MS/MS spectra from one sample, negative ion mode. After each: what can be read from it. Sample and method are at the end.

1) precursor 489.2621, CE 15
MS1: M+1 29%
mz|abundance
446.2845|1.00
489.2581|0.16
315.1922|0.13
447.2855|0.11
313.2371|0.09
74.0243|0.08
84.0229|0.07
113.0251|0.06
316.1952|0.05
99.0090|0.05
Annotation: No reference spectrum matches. No formula scored well. Retention time: 7.3 min.

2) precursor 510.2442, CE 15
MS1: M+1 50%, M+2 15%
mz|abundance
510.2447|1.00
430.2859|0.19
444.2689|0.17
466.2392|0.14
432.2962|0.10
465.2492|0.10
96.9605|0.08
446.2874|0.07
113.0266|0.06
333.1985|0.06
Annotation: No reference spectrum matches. No formula scored well. Losses from the precursor: SO3 to 430.2859. Retention time: 7.3 min.

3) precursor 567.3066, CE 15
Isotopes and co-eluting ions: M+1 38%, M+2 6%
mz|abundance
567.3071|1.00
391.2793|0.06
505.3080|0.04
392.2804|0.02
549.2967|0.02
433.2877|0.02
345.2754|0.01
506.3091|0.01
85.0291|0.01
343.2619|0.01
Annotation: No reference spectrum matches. No formula scored well. Losses from the precursor: H2O to 549.2967. Retention time: 7.4 min.

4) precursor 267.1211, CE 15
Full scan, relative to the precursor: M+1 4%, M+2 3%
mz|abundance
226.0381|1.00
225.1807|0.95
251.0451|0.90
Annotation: The ion is C14H19O5-. This scan alone may not settle the call. Much of the strong signal is not assigned to this ion. Retention time: 7.8 min.

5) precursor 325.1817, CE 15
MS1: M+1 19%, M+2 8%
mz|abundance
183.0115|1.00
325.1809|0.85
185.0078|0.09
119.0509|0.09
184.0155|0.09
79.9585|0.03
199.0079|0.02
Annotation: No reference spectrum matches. Formula candidates: C18H29O3S-, score 0.28. Retention time: 7.8 min.

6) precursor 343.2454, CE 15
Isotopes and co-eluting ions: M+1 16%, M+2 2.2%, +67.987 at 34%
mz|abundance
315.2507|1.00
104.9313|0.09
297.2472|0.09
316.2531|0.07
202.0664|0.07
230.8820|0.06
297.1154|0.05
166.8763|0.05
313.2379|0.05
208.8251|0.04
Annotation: The ion is C19H35O5-. This scan alone may not settle the call. Retention time: 8.3 min.

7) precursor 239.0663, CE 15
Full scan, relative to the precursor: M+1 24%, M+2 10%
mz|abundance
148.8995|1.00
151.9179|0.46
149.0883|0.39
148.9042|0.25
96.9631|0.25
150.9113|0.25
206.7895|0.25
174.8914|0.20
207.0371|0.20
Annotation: The ion is C10H11N2O5-. This scan alone may not settle the call. Much of the strong signal is not assigned to this ion. Retention time: 8.6 min.

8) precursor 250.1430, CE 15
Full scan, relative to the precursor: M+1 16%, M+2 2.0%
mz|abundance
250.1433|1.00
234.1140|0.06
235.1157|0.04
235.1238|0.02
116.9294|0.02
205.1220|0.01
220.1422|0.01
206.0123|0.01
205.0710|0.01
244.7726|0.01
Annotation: [M-H]- of C14H21NO3; best candidate, uncertain: 2,6-Di-tert-butyl-4-nitrophenol, CC(C)(C)c1cc([N+](=O)[O-])cc(C(C)(C)C)c1O. Retention time: 9.0 min.

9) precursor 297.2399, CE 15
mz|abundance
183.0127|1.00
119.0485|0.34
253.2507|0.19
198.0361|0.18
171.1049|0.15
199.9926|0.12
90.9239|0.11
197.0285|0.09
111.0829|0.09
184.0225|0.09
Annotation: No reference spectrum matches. No formula scored well. The spectrum may be mixed. Retention time: 9.4 min.

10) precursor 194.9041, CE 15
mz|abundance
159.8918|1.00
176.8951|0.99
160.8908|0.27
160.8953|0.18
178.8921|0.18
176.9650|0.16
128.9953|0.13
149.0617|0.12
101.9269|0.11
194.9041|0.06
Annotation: Reads as inorganic or metal-containing ion. Confidence 0.80. The spectrum may be mixed. Retention time: 9.6 min.

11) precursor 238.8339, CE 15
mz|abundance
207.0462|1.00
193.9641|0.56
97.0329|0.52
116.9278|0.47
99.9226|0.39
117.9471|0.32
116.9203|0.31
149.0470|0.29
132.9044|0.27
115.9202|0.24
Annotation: Reads as inorganic or metal-containing ion. This scan alone may not settle the call. Confidence 0.77. The spectrum may be mixed. Retention time: 9.8 min.

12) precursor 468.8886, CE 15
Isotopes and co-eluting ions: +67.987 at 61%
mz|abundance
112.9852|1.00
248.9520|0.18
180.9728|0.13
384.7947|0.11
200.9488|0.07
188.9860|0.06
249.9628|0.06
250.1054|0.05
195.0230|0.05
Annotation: Reads as inorganic or metal-containing ion. Confidence 0.80. Retention time: 11.3 min.

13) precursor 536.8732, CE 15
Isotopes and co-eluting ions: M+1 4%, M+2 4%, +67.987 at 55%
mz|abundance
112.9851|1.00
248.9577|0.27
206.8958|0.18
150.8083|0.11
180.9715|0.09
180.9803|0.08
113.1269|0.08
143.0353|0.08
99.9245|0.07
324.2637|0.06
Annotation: Reads as inorganic or metal-containing ion. Confidence 0.80. Retention time: 11.6 min.

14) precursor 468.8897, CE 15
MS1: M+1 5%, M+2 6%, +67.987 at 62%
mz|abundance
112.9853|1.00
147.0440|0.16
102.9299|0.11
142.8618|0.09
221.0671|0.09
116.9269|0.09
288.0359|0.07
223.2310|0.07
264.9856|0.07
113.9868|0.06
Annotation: Reads as inorganic or metal-containing ion. This scan alone may not settle the call. Confidence 0.78. Retention time: 12.3 min.

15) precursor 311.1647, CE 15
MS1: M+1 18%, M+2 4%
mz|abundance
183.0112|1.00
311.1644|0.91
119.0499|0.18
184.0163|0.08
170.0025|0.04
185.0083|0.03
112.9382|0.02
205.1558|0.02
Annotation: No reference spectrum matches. No formula scored well. Retention time: 12.9 min.

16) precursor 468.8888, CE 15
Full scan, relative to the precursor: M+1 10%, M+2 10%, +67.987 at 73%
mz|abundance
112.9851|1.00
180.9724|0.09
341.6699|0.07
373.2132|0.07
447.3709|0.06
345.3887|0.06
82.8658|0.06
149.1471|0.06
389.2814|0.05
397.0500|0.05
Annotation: Reads as inorganic or metal-containing ion. This scan alone may not settle the call. Confidence 0.78. Retention time: 13.3 min.

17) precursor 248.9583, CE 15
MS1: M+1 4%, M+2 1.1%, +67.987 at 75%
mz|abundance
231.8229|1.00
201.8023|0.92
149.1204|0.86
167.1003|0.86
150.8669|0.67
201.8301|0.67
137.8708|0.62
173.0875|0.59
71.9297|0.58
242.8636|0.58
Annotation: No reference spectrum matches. No formula scored well. Retention time: 13.3 min.

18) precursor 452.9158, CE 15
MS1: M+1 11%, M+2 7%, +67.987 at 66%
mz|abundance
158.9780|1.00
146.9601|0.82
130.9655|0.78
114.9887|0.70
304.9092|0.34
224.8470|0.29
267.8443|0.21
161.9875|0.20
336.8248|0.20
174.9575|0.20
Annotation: Reads as inorganic or metal-containing ion. This scan alone may not settle the call. Confidence 0.78. Retention time: 13.4 min.

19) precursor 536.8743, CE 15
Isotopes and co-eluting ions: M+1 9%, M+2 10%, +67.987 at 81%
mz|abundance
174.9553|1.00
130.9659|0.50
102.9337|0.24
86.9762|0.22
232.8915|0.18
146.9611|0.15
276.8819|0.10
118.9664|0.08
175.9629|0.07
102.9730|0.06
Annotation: Reads as inorganic or metal-containing ion. This scan alone may not settle the call. Confidence 0.78. Retention time: 13.4 min.

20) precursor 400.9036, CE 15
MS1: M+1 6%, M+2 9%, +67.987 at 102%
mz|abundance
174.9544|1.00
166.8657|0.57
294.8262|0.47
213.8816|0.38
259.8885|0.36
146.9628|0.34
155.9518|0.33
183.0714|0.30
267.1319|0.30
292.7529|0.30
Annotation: Probably not a sample metabolite as such: salt cluster ion, C3H8O11F3P2NaK-. This scan alone may not settle the call. Confidence 0.92. Retention time: 13.4 min.

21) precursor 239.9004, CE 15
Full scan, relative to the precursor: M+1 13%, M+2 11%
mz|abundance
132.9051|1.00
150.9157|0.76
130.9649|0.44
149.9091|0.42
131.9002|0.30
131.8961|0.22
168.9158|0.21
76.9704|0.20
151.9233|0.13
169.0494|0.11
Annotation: Reads as inorganic or metal-containing ion. This scan alone may not settle the call. Confidence 0.77. Retention time: 13.6 min.

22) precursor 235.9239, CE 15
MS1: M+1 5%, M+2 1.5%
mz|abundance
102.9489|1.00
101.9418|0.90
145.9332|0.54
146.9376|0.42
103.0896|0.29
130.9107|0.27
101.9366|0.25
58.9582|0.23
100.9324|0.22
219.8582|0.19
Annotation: Reads as inorganic or metal-containing ion. This scan alone may not settle the call. Confidence 0.77. Retention time: 13.8 min.

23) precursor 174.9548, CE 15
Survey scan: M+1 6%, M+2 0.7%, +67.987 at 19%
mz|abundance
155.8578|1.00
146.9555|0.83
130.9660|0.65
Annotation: Reads as inorganic or metal-containing ion. This scan alone may not settle the call. Confidence 0.78. Retention time: 14.2 min.

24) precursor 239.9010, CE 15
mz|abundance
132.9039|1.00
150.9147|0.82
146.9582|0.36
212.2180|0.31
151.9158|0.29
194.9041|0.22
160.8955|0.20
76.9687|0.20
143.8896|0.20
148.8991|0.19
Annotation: Reads as inorganic or metal-containing ion. This scan alone may not settle the call. Confidence 0.78. Retention time: 14.3 min.

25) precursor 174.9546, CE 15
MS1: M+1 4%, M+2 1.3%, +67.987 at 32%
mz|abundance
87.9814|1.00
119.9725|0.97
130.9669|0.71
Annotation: Reads as inorganic or metal-containing ion. This scan alone may not settle the call. Confidence 0.78. Retention time: 14.3 min.

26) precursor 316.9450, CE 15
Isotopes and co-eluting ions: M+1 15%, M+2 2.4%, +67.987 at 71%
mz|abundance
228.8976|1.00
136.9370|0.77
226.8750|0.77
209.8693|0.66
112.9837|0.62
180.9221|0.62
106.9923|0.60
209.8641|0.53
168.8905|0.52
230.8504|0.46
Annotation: Reads as inorganic or metal-containing ion. This scan alone may not settle the call. Confidence 0.78. Retention time: 14.6 min.

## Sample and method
Acquired on: Waters SYNAPT G2-S
